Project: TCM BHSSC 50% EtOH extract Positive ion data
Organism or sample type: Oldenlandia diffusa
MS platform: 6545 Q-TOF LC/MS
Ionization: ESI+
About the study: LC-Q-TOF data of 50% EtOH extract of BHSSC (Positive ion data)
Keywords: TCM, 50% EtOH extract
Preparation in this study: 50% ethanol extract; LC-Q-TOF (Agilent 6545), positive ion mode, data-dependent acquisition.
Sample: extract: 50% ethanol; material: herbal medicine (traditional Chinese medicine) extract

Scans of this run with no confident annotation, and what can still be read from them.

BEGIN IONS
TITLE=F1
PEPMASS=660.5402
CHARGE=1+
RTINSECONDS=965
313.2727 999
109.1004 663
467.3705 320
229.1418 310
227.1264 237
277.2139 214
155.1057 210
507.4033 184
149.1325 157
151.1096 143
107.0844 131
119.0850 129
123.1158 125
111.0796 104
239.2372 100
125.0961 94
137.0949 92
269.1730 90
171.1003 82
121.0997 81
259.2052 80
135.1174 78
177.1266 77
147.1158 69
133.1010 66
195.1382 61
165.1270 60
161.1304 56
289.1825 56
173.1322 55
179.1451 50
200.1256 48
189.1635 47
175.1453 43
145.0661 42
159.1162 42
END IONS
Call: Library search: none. No confident formula. Small ions: 149.1325 C11H17+, 123.1158 C9H15+, 119.0850 C9H11+, 109.1004 C8H13+, 107.0844 C8H11+.

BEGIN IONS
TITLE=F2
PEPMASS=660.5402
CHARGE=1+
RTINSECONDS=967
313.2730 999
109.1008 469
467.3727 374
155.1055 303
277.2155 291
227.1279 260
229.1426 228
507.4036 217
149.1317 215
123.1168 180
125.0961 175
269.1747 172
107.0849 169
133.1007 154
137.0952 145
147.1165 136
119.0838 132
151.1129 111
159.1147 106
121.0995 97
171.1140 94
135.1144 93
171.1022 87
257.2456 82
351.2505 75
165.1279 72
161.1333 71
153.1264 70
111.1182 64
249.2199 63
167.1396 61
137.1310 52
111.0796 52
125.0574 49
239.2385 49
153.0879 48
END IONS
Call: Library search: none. No confident formula. Small ions: 149.1317 C11H17+, 125.0961 C8H13O+, 123.1168 C9H15+, 109.1008 C8H13+, 107.0849 C8H11+.

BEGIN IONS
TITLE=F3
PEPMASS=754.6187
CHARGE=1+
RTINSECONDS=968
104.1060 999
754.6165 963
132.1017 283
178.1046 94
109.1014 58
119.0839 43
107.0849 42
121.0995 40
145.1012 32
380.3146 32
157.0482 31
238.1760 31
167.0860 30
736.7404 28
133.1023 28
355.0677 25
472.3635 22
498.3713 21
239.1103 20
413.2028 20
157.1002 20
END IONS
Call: Assigned ions: 132.1017 C6H14NO2+, 109.1014 C8H13+, 107.0849 C8H11+, 104.1060 C5H14NO+. Best ion formula, uncertain: C44H84NO8+.

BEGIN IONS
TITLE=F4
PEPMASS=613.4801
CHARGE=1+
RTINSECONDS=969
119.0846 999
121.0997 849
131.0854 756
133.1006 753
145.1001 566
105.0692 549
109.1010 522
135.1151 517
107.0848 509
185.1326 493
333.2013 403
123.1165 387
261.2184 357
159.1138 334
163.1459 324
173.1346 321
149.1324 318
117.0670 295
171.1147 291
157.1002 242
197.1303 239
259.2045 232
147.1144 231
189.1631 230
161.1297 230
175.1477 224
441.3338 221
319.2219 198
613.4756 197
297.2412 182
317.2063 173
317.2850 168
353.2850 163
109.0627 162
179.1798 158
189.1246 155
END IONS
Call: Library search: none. No confident formula. Small ions: 145.1001 C11H13+, 131.0854 C10H11+, 119.0846 C9H11+, 109.1010 C8H13+, 105.0692 C8H9+.

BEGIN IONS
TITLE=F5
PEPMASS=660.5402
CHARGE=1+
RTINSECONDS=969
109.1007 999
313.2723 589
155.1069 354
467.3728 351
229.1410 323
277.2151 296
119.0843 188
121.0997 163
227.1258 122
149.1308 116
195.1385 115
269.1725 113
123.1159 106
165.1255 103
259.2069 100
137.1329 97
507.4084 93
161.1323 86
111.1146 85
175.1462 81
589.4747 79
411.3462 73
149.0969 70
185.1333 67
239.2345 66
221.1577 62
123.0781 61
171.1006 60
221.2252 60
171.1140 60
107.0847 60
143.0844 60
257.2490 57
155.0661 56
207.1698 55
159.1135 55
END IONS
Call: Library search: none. No confident formula. Small ions: 155.1069 C9H15O2+, 137.1329 C10H17+, 123.1159 C9H15+, 119.0843 C9H11+, 109.1007 C8H13+.

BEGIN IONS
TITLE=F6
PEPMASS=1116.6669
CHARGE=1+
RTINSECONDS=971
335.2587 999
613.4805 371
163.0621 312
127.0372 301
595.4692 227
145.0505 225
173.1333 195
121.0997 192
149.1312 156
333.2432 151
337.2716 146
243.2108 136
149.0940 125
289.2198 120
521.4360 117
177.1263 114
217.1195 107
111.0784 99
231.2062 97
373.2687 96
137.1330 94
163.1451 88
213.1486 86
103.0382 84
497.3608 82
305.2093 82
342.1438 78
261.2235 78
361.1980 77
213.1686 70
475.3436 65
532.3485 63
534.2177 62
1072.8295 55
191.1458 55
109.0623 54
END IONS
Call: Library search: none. No confident formula. Small ions: 149.1312 C11H17+, 103.0382 C4H7O3+.

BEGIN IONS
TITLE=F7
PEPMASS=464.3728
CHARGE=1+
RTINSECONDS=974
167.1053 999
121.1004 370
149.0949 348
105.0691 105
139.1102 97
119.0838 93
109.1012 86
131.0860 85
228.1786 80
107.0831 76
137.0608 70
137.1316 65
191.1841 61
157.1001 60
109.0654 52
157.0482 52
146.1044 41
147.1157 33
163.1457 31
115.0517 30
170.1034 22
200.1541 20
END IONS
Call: Main product ions: 167.1053 C10H15O2+, 149.0949 C10H13O+, 109.1012 C8H13+, 105.0691 C8H9+. Best ion formula, uncertain: C28H50NO4+. (p = 0.81)

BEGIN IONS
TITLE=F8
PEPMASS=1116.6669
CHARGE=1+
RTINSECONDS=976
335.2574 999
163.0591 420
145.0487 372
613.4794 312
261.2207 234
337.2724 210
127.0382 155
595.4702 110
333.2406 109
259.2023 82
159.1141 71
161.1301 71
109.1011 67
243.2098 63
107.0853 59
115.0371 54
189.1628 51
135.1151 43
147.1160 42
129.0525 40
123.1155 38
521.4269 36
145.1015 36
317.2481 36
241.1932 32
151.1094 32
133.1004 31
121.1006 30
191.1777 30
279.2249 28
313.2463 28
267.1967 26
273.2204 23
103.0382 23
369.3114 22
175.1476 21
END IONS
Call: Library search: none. No confident formula. Small ions: 109.1011 C8H13+, 107.0853 C8H11+.

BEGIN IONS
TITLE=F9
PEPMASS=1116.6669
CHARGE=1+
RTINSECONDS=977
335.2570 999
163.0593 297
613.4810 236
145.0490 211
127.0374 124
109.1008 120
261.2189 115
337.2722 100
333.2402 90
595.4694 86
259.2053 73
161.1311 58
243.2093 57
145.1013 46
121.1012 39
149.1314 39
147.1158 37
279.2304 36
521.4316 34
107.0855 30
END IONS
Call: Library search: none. No confident formula. Small ions: 161.1311 C12H17+, 109.1008 C8H13+.

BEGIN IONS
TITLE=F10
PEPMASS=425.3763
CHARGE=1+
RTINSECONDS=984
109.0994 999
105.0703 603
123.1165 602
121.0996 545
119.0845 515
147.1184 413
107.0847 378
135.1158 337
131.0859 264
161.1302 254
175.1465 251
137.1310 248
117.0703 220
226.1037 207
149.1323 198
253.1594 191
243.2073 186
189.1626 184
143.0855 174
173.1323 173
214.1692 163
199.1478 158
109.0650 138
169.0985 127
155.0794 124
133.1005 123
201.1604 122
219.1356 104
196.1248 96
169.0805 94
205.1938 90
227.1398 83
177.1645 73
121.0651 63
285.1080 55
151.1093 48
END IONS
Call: Peaks explained: 123.1165 C9H15+, 119.0845 C9H11+, 105.0703 C8H9+. Best ion formula, uncertain: C30H49O+. (p = 0.69).
Structure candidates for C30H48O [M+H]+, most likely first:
  Lupenone, C=C(C)C1CCC2(C)CCC3(C)C(CCC4C5(C)CCC(=O)C(C)(C)C5CCC43C)C12 (19%)
  something else (81%)

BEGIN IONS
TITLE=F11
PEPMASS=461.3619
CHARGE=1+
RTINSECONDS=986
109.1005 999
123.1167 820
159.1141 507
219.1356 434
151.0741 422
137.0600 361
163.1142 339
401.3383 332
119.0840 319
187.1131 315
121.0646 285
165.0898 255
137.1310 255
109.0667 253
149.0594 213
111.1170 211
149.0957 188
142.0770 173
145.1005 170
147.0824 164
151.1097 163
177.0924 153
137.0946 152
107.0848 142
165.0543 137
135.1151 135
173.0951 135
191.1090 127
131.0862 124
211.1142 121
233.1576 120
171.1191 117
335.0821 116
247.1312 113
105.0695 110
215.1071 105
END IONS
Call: Best ion formula, uncertain: C29H49O4+. (p = 0.87).
Structure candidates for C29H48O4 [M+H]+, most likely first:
  Lexacalcitol, C=C1C(=CC=C2CCCC3(C)C2CCC3C(C)OCCCC(O)(CC)CC)CC(O)CC1O (32%)
  C=C1C(=CC=C2CCCC3(C)C2CCC3C(C)(C)COCC(O)(CC)CC)CC(O)CC1O (5%)
  C=C1C(=CC=C2CCCC3(C)C2CCC3C(C)C(O)CCC(O)(CC)CC)CC(O)CC1O (4%)
  something else (59%)

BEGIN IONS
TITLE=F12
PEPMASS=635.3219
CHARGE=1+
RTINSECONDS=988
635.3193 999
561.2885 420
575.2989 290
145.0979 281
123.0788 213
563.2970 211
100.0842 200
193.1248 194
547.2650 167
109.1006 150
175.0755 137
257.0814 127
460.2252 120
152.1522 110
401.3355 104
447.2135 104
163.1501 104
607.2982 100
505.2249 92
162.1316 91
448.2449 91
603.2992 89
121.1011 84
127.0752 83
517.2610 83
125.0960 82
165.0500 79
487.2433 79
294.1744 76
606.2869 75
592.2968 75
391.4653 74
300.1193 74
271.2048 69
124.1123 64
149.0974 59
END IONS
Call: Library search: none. No confident formula. Precursor loses C2H4O2 to 575.2989. Small ions: 127.0752 C7H11O2+, 125.0960 C8H13O+, 124.1123 C8H14N+, 109.1006 C8H13+.

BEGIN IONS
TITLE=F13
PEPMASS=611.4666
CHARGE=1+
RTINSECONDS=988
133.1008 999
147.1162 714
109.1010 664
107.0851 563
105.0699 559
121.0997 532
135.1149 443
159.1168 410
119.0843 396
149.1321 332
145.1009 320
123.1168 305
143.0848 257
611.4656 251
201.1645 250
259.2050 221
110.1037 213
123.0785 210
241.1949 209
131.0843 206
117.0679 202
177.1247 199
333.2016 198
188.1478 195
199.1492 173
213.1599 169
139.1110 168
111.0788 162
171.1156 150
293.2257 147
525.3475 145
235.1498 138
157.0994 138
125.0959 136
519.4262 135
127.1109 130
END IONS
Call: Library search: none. No confident formula. Small ions: 159.1168 C12H15+, 147.1162 C11H15+, 109.1010 C8H13+, 107.0851 C8H11+, 105.0699 C8H9+.

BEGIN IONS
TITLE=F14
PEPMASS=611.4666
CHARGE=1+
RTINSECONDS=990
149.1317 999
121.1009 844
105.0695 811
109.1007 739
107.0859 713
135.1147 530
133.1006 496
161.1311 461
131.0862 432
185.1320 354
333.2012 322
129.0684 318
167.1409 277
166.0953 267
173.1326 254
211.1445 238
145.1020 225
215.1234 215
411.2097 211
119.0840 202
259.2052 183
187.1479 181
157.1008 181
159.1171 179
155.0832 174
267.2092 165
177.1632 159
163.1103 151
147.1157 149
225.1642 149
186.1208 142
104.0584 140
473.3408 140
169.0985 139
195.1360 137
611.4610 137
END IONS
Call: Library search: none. No confident formula. Small ions: 161.1311 C12H17+, 149.1317 C11H17+, 109.1007 C8H13+, 107.0859 C8H11+, 105.0695 C8H9+.

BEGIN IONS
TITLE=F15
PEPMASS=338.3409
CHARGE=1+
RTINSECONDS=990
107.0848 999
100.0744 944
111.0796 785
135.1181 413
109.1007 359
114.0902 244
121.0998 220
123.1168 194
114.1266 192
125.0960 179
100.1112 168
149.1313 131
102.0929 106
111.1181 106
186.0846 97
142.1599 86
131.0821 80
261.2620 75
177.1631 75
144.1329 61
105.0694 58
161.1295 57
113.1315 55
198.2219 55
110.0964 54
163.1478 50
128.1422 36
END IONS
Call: Tentatively the lipid FA 22:1 amide (C22H43NO, [M+H]+). (p = 0.51)

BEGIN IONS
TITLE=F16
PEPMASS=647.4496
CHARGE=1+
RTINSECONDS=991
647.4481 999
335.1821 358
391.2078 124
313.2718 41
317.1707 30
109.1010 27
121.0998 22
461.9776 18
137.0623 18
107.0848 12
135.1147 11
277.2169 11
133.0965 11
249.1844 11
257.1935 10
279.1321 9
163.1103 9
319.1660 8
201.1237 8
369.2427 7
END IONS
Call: Assigned ions: 391.2078 C20H32NaO6+, 317.1707 C17H26NaO4+, 313.2718 C19H37O3+, 109.1010 C8H13+. Ion C36H64NaO8+, likely [M+Na]+ of C36H64O8; structure open. (p = 0.74)
